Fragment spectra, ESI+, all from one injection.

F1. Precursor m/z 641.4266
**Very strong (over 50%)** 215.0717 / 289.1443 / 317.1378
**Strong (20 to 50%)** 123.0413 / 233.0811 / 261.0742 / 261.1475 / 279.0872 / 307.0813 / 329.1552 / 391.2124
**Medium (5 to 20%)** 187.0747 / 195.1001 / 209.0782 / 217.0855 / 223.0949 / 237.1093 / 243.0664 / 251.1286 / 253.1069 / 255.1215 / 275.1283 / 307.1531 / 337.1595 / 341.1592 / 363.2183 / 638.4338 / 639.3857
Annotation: Best ion formula, uncertain: C35H61O10+. This ion alone may not settle the call. Eluted at 408 s.

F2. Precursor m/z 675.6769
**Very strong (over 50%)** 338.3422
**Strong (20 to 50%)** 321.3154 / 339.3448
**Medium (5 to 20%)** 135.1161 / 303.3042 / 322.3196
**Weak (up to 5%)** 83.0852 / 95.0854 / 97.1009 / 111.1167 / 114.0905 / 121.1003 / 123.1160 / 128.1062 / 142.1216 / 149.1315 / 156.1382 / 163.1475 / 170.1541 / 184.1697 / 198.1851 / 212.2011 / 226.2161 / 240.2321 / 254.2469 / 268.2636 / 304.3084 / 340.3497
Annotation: Ion formula C44H87N2O2+; adduct and structure open. Eluted at 409 s.

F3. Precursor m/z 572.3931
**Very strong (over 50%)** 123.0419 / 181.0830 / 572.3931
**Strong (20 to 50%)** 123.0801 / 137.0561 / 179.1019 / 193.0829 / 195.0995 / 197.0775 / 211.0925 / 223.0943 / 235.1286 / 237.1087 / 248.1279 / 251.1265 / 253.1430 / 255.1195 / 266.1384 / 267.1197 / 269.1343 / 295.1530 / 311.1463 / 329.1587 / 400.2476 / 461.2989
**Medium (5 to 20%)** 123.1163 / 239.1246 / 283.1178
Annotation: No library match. No confident formula. Fragments with one fitting formula: 123.1163 C9H15+. Eluted at 409 s.

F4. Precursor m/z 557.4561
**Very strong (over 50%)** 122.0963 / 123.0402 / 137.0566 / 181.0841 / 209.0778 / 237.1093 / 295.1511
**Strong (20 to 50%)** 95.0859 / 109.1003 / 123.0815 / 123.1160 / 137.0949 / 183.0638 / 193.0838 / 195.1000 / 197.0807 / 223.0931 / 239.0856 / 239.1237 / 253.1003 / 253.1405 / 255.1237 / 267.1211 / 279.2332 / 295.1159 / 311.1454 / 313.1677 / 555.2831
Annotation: Ion formula C36H61O4+; adduct and structure open. A better scan would help confirm this. Much of the strong signal is not assigned to this ion. Eluted at 411 s.

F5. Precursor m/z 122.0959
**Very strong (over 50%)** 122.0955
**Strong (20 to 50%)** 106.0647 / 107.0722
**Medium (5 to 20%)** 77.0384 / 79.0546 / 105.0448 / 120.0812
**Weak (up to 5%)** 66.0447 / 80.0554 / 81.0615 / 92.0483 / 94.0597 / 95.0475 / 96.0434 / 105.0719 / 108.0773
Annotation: C8H12N+; most likely C8H11N as [M+H]+. No structure assigned. Estimated probability 0.89. Eluted at 413 s.
Peaks: 122.0955 C8H12N+ (precursor); 107.0722 C7H9N+•; 106.0647 C7H8N+ loss of CH4; 92.0483 C6H6N+ loss of C2H6; 79.0546 C6H7+ loss of C2H5N; 77.0384 C6H5+ loss of C2H7N
Ranked candidates for C8H11N [M+H]+: 21% 2,4,6-Trimethylpyridine, Cc1cc(C)nc(C)c1; 4% 3,5-Xylidine, Cc1cc(C)cc(N)c1; 3% 2,3-Xylidine, Cc1cccc(N)c1C; 3% 2,4-Dimethylaniline, Cc1ccc(N)c(C)c1; 69% other

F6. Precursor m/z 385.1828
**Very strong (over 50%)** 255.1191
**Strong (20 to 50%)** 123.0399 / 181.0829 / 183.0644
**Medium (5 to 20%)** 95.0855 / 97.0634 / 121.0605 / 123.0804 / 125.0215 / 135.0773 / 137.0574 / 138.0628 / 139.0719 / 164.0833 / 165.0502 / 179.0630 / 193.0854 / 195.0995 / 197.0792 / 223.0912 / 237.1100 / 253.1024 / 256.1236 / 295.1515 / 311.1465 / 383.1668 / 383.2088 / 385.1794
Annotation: Best ion formula, uncertain: C17H30NaO8+. Estimated probability 0.60. Eluted at 424 s.
Peaks: 385.1794 C17H30NaO8+ (precursor); 255.1191 C11H20NaO5+ loss of C6H10O3; 197.0792 C10H13O4+ loss of C7H17NaO4; 193.0854 C11H13O3+ loss of C6H17NaO5; 183.0644 C9H11O4+; 181.0829 C8H14NaO3+; 164.0833 C10H12O2+•; 139.0719 C6H12NaO2+; 137.0574 C6H10NaO2+; 135.0773 C7H12NaO+; 97.0634 C6H9O+; 95.0855 C7H11+

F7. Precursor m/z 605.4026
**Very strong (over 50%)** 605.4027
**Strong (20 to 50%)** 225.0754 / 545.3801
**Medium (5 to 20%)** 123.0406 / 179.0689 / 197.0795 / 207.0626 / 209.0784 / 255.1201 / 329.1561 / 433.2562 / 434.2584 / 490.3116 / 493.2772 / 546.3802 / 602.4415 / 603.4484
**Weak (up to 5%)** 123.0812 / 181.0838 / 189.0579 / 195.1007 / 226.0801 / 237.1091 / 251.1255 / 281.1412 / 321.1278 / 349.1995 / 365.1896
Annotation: Best ion formula, uncertain: C33H58NaO8+. Estimated probability 0.58. Eluted at 426 s.
Peaks: 605.4027 C33H58NaO8+ (precursor); 545.3801 C31H54NaO6+ loss of C2H4O2; 493.2772 C25H42NaO8+ loss of C8H16; 433.2562 C23H38NaO6+ loss of C10H20O2; 349.1995 C20H29O5+; 329.1561 C14H26NaO7+; 255.1201 C11H20NaO5+; 237.1091 C11H18NaO4+; 225.0754 C11H13O5+; 209.0784 C9H14NaO4+; 207.0626 C9H12NaO4+; 197.0795 C10H13O4+; 195.1007 C11H15O3+; 179.0689 C10H11O3+

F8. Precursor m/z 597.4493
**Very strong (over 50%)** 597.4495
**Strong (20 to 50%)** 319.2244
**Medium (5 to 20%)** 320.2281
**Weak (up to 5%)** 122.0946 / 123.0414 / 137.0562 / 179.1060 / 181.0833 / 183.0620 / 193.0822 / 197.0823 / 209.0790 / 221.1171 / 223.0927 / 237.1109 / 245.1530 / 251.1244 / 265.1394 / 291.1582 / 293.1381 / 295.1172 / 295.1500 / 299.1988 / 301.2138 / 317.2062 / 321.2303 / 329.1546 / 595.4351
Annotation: Best ion formula, uncertain: C36H62NaO5+. Estimated probability 0.52. Eluted at 427 s.
Peaks: 597.4495 C36H62NaO5+ (precursor); 237.1109 C13H17O4+
Ranked candidates for C36H62O5 [M+Na]+: 10% CCC=CCC=CCC(O)CCCCCCCCC(=O)OC(CC=CCC=CCC)CCCCCCCCC(=O)O; 90% other

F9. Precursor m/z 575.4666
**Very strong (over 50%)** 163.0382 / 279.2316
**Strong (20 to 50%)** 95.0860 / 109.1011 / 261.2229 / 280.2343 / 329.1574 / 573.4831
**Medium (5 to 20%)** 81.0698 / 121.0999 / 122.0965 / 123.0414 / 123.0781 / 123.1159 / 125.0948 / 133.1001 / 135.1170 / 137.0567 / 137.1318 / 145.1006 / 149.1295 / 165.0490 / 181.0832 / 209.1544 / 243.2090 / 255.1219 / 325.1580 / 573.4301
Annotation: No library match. No confident formula. Fragments with one fitting formula: 145.1006 C11H13+, 137.1318 C10H17+, 135.1170 C10H15+, 133.1001 C10H13+, 123.1159 C9H15+, 122.0965 C8H12N+, 109.1011 C8H13+, 81.0698 C6H9+. Eluted at 428 s.

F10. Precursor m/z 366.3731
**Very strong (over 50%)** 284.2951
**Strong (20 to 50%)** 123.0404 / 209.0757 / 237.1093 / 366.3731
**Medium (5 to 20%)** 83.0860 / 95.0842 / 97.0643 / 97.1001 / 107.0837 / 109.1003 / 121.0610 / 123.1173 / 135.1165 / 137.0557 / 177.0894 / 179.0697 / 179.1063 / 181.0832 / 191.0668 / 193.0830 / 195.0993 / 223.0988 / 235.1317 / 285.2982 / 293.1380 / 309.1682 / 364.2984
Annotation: Best ion formula, uncertain: C24H48NO+. Eluted at 438 s.

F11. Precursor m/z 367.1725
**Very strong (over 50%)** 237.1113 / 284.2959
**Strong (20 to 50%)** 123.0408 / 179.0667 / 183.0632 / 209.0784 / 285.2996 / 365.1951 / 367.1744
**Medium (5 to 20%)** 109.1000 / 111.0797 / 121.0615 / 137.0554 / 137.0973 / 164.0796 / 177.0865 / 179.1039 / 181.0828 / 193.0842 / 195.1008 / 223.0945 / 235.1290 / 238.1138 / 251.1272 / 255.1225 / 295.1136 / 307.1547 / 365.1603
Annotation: Best ion formula, uncertain: C17H28NaO7+. A better scan would help confirm this. Estimated probability 0.69. Eluted at 440 s.
Peaks: 367.1744 C17H28NaO7+ (precursor); 295.1136 C13H20NaO6+ loss of C4H8O; 255.1225 C13H19O5+ loss of C4H9NaO2; 251.1272 C14H19O4+ loss of C3H9NaO3; 237.1113 C13H17O4+ loss of C4H11NaO3; 235.1290 C12H20NaO3+ loss of C5H8O4; 209.0784 C9H14NaO4+ loss of C8H14O3; 195.1008 C11H15O3+ loss of C6H13NaO4; 193.0842 C11H13O3+ loss of C6H15NaO4; 181.0828 C8H14NaO3+ loss of C9H14O4; 179.1039 C9H16NaO2+ loss of C8H12O5; 179.0667 C8H12NaO3+ loss of C9H16O4; 121.0615 C6H10NaO+; 111.0797 C7H11O+; 109.1000 C8H13+

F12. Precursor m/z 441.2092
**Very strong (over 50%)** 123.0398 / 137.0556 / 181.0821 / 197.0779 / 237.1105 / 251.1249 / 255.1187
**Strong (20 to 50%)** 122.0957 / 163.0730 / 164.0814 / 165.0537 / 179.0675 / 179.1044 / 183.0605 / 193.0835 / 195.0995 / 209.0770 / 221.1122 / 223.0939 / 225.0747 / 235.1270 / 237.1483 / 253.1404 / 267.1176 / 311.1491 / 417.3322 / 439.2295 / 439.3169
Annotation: C20H34NaO9+; most likely C20H34O9 as [M+Na]+. No structure assigned. A better scan would help confirm this. Estimated probability 0.80. Eluted at 442 s.
Peaks: 255.1187 C11H20NaO5+ loss of C9H14O4; 253.1404 C12H22NaO4+ loss of C8H12O5; 251.1249 C12H20NaO4+ loss of C8H14O5; 237.1483 C14H21O3+; 237.1105 C13H17O4+; 225.0747 C11H13O5+; 223.0939 C10H16NaO4+; 209.0770 C9H14NaO4+; 197.0779 C8H14NaO4+; 193.0835 C9H14NaO3+; 181.0821 C8H14NaO3+; 179.1044 C9H16NaO2+; 179.0675 C8H12NaO3+; 165.0537 C9H9O3+; 163.0730 C8H12NaO2+

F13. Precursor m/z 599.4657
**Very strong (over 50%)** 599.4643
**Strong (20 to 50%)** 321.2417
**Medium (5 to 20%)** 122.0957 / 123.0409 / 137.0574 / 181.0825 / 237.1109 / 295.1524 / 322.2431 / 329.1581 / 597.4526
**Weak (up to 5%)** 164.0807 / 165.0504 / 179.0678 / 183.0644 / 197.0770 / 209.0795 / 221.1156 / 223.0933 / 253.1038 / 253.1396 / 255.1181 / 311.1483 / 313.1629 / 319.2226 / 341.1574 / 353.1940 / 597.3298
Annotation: Best ion formula, uncertain: C36H64NaO5+. A better scan would help confirm this. Estimated probability 0.54. Eluted at 443 s.
Peaks: 599.4643 C36H64NaO5+ (precursor); 321.2417 C20H33O3+; 319.2226 C18H32NaO3+; 295.1524 C16H23O5+; 255.1181 C11H20NaO5+; 253.1396 C12H22NaO4+; 253.1038 C11H18NaO5+; 237.1109 C13H17O4+; 223.0933 C10H16NaO4+; 221.1156 C13H17O3+; 209.0795 C11H13O4+; 197.0770 C8H14NaO4+; 183.0644 C9H11O4+; 181.0825 C8H14NaO3+; 179.0678 C8H12NaO3+; 137.0574 C6H10NaO2+

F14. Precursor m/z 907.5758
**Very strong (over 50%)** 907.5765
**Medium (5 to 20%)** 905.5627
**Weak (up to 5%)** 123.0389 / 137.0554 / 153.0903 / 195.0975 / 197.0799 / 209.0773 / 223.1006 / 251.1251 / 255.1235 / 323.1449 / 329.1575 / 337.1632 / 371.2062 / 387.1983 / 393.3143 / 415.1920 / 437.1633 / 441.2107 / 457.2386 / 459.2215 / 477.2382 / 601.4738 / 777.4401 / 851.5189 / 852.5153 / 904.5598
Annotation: Best ion formula, uncertain: C48H84NaO14+. A better scan would help confirm this. Eluted at 443 s.

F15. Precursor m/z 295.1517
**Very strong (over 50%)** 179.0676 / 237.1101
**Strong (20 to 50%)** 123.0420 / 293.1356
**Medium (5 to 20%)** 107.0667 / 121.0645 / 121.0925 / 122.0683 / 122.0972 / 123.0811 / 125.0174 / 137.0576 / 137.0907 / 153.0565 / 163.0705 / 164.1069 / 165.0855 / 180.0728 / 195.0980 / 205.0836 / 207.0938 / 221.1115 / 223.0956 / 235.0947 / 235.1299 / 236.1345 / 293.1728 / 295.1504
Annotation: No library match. No confident formula. Mass differences fit C2H4O2 to 235.1299. Fragments with one fitting formula: 164.1069 C10H14NO+. Eluted at 457 s.

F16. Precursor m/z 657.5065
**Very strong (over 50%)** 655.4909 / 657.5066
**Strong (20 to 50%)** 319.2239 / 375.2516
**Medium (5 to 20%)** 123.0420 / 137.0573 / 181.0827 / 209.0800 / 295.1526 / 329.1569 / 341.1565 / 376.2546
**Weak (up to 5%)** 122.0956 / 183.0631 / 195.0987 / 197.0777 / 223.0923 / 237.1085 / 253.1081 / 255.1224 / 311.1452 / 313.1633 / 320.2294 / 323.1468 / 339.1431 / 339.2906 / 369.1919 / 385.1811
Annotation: Ion formula C39H70NaO6+; adduct and structure open. Eluted at 458 s.

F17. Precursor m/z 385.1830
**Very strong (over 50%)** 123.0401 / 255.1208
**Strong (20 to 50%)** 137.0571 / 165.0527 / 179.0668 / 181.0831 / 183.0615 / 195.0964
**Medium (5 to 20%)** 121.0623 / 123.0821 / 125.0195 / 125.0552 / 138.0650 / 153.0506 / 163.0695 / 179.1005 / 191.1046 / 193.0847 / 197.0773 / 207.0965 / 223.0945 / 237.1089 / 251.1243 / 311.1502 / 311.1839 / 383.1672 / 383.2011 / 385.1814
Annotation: Best ion formula, uncertain: C17H30NaO8+. Estimated probability 0.60. Eluted at 463 s.
Peaks: 385.1814 C17H30NaO8+ (precursor); 311.1839 C17H27O5+ loss of H3NaO3; 255.1208 C13H19O5+ loss of C4H11NaO3; 251.1243 C12H20NaO4+ loss of C5H10O4; 237.1089 C11H18NaO4+ loss of C6H12O4; 197.0773 C8H14NaO4+ loss of C9H16O4; 193.0847 C11H13O3+ loss of C6H17NaO5; 183.0615 C7H12NaO4+; 181.0831 C8H14NaO3+; 179.0668 C8H12NaO3+; 137.0571 C6H10NaO2+; 125.0195 C4H6NaO3+; 121.0623 C6H10NaO+

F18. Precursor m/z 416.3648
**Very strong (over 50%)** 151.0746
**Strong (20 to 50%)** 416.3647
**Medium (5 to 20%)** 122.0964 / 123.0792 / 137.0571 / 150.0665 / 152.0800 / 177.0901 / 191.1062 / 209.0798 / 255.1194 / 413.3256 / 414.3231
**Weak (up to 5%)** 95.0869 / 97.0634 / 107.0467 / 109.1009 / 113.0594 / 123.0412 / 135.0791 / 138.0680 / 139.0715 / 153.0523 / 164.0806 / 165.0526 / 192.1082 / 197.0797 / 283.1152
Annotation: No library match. Formula candidates: C24H51NO2P+, score 0.17. Fragments with one fitting formula: 122.0964 C8H12N+. Eluted at 464 s.

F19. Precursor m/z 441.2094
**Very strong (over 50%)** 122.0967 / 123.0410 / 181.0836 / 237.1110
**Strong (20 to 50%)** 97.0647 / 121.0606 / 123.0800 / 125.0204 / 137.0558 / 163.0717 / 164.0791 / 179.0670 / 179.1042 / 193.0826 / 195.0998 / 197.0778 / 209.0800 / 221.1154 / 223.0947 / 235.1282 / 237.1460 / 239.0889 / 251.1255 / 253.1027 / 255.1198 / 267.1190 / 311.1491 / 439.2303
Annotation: C20H34NaO9+; most likely C20H34O9 as [M+Na]+. No structure assigned. A better scan would help confirm this. Estimated probability 0.81. Eluted at 464 s.
Peaks: 267.1190 C12H20NaO5+ loss of C8H14O4; 255.1198 C11H20NaO5+ loss of C9H14O4; 253.1027 C11H18NaO5+ loss of C9H16O4; 239.0889 C10H16NaO5+; 237.1460 C12H22NaO3+; 237.1110 C13H17O4+; 223.0947 C12H15O4+; 221.1154 C13H17O3+; 209.0800 C11H13O4+; 197.0778 C8H14NaO4+; 195.0998 C11H15O3+; 193.0826 C9H14NaO3+; 181.0836 C8H14NaO3+; 179.1042 C9H16NaO2+; 179.0670 C8H12NaO3+; 163.0717 C8H12NaO2+; 137.0558 C6H10NaO2+; 125.0204 C4H6NaO3+; 97.0647 C6H9O+

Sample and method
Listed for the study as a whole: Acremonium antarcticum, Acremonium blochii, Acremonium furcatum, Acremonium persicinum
Instrument: impact HD
Preparation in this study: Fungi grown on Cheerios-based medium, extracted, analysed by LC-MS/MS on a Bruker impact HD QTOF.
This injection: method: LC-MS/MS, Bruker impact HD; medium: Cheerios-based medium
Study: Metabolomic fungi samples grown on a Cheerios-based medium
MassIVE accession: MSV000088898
